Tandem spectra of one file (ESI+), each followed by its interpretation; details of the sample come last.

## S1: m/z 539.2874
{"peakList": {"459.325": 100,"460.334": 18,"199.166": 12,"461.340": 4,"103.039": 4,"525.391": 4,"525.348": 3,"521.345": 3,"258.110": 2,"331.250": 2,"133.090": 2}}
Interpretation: Ion C23H48NaO10S+, likely [M+Na]+ of C23H48O10S; structure open. This ion alone may not settle the call. Retention time: 5.7 min.

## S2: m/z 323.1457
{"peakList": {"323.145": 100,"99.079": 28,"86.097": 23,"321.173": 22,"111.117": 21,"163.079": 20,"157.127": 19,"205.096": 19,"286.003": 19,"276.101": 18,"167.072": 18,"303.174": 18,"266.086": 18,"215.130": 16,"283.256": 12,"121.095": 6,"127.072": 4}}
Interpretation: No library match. No formula scored well. By mass alone: 111.117 C8H15+, 86.097 C5H12N+. Often a marker: 86.097 (leucine or isoleucine immonium); isomers are possible. Retention time: 3.5 min.

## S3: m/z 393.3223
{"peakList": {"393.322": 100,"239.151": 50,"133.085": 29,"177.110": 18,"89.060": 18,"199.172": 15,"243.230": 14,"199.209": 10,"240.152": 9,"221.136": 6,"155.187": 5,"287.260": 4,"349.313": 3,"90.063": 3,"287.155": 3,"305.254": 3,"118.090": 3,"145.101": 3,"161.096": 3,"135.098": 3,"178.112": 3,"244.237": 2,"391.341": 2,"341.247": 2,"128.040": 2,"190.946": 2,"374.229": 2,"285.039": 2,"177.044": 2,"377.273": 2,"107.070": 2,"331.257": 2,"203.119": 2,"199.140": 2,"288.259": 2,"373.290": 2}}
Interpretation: Ion formula probably C21H45O6+. This scan alone may not settle the call. Retention time: 5.6 min.

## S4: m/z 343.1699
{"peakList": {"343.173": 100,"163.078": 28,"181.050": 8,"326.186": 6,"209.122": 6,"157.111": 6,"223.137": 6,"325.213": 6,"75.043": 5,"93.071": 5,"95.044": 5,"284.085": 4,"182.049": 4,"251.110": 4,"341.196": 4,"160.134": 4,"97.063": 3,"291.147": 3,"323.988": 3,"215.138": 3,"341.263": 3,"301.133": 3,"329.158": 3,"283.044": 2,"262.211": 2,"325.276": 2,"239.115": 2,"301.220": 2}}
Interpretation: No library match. No formula scored well. By mass alone: 93.071 C7H9+, 75.043 C3H7O2+. Retention time: 3.5 min.

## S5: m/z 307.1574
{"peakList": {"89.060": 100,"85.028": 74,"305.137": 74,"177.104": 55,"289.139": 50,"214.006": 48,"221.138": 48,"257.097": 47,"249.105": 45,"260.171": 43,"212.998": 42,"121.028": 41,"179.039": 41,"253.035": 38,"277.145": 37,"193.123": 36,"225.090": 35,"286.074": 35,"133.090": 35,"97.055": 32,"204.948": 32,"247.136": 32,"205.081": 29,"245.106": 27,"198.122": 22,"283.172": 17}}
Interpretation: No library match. No formula scored well. Losses from the precursor: C2H4O2 to 247.136. By mass alone: 89.060 C4H9O2+, 85.028 C4H5O2+. Often a marker: 89.060 (polyethylene glycol unit); isomers are possible. Retention time: 2.9 min.

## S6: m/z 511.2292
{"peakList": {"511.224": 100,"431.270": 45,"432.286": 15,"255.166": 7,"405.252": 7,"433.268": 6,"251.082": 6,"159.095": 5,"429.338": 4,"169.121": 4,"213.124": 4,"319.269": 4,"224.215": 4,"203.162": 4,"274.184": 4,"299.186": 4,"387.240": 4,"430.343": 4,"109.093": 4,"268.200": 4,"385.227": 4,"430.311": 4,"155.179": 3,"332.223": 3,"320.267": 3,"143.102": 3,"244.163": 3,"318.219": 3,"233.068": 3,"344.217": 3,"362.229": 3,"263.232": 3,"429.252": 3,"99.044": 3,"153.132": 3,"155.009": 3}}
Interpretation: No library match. No formula scored well. Losses from the precursor: SO3 to 431.270. By mass alone: 155.179 C11H23+. Retention time: 5.6 min.

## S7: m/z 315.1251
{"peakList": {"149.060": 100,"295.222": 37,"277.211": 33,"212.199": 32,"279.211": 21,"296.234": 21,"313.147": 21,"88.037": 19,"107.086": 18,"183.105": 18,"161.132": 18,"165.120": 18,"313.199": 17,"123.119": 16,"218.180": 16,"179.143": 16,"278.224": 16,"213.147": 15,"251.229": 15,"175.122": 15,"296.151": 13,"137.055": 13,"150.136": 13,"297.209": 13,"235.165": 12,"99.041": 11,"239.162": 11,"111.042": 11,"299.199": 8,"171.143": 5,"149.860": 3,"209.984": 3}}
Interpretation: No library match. No formula scored well. By mass alone: 161.132 C12H17+, 107.086 C8H11+. Retention time: 4.2 min.

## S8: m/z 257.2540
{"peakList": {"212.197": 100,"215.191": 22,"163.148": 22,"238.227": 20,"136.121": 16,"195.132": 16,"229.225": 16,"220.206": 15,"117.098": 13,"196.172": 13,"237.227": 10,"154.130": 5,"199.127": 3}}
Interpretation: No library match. No formula scored well. Losses from the precursor: C2H7N to 212.197. Retention time: 4.2 min.

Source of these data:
Source: Homo sapiens
Mass spectrometer: maXis
Preparation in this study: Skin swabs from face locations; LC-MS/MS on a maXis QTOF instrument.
Material: facial skin swab
Time: day 14, 24 hours after use
Treatment: Colgate facial cleanser
Dataset: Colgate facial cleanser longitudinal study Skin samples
